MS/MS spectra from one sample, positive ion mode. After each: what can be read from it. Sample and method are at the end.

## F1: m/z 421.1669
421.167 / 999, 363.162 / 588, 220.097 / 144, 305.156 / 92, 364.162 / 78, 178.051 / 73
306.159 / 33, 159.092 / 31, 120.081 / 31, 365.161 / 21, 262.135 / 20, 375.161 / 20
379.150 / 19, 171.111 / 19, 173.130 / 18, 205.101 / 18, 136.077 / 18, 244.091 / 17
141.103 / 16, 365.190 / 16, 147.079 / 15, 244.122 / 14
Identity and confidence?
Small ions: 159.092 C10H11N2+, 120.081 C8H10N+. Candidate ion formulas, none certain: C23H22FN4O3+, score 0.14. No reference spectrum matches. RT = 2.8 min

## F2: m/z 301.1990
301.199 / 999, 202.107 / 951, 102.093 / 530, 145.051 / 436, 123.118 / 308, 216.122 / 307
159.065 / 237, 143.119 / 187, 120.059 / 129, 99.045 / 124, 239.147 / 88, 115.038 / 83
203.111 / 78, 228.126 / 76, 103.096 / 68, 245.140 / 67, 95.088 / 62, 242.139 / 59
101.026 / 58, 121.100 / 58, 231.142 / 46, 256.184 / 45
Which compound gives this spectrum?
Small ions: 123.118 C9H15+, 99.045 C5H7O2+. No confident formula. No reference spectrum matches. RT = 3.0 min

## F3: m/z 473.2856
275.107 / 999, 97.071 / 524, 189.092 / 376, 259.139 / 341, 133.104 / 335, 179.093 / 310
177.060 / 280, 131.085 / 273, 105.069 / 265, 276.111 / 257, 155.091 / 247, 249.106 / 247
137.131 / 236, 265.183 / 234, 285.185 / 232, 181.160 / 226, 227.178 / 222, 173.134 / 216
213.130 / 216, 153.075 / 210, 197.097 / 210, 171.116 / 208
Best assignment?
Small ions: 173.134 C13H17+. No confident formula. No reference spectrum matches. RT = 4.6 min

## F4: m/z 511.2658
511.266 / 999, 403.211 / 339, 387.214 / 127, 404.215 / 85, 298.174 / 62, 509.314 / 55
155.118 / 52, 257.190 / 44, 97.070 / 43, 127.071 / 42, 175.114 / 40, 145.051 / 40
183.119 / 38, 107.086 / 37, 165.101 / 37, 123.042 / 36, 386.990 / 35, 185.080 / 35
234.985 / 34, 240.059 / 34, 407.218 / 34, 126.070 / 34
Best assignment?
Small ions: 107.086 C8H11+. No confident formula. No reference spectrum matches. RT = 4.7 min

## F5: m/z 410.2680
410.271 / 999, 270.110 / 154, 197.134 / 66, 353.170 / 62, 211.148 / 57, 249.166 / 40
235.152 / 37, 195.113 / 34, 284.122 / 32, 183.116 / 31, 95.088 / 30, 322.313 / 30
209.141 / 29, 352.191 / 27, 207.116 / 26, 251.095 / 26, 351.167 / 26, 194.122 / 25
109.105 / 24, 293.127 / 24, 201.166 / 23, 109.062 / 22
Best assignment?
No confident formula. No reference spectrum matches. RT = 5.5 min

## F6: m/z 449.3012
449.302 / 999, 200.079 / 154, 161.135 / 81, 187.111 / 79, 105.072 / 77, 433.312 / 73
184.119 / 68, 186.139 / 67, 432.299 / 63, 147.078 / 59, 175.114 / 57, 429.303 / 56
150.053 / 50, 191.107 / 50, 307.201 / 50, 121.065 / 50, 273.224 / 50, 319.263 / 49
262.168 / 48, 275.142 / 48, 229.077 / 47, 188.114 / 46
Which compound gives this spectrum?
Tentative composition C28H42NaO3+. This ion alone may not settle the call. RT = 6.9 min

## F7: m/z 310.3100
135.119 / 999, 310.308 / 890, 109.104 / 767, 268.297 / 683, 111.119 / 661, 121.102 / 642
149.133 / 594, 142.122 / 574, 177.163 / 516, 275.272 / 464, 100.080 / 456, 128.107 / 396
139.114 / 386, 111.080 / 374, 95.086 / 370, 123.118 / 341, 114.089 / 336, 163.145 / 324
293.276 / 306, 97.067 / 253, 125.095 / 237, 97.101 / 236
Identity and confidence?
Small ions: 123.118 C9H15+, 97.101 C7H13+, 95.086 C7H11+. No confident formula. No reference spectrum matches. RT = 7.9 min

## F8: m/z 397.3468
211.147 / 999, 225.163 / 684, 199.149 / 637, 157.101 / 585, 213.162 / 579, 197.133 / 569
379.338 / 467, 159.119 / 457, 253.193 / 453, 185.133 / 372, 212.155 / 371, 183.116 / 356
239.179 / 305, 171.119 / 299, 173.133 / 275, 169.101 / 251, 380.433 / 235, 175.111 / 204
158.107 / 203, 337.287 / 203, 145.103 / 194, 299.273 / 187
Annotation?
Ion formula C28H45O+; adduct and structure open. RT = 8.3 min

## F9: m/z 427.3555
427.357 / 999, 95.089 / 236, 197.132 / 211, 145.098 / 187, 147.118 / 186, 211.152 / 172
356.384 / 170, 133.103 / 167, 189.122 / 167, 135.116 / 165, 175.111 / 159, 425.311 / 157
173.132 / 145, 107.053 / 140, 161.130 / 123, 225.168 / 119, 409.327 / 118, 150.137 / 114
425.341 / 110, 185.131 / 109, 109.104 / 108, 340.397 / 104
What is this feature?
Tentative composition C29H47O2+. RT = 8.5 min

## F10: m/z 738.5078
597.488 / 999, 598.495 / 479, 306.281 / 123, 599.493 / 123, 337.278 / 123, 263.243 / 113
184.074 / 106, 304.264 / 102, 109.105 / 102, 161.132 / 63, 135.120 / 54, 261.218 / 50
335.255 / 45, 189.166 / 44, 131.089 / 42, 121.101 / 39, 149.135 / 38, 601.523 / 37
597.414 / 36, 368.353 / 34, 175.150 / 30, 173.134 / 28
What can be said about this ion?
Ion formula C41H73NO8P+; adduct and structure open. RT = 8.8 min

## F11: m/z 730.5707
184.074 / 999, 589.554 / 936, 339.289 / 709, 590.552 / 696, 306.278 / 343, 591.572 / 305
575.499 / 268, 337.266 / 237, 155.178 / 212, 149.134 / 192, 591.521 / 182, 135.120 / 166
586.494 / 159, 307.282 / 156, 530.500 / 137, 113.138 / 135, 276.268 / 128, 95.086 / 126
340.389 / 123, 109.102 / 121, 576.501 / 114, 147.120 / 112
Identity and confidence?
Tentative composition C41H81NO7P+. Class: Glycerophospholipids. RT = 9.0 min.
Peak formulas, by exact mass: 95.086 = C7H11+; 109.102 = C8H13+; 149.134 = C11H17+; 184.074 = C5H15NO4P+; 276.268 = C19H34N+; 306.278 = C20H36NO+; 339.289 = C21H39O3+; 586.494 = C38H66O4+•; 589.554 = C39H73O3+; 590.552 = C38H72NO3+; 591.572 = C39H75O3+

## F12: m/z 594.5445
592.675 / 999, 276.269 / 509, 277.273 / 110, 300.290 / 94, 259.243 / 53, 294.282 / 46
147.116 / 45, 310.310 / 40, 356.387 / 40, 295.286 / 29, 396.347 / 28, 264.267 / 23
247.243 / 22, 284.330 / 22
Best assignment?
Tentative composition C37H72NO4+. Some main peaks are unassigned, so the spectrum may be mixed. RT = 9.9 min

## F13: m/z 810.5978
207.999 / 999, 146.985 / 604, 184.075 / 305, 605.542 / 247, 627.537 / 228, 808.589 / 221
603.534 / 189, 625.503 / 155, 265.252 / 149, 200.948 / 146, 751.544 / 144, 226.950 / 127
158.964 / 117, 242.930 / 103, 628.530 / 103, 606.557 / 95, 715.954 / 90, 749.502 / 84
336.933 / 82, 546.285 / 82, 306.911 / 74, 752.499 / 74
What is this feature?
Tentative composition C46H85NO8P+. RT = 12.3 min

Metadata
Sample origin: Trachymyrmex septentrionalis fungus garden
Mass spectrometer: maXis
Run details: material: fungus garden; extract: dichloromethane:methanol 2:1; method: C18 reversed phase, ESI positive, maXis Q-TOF
Title: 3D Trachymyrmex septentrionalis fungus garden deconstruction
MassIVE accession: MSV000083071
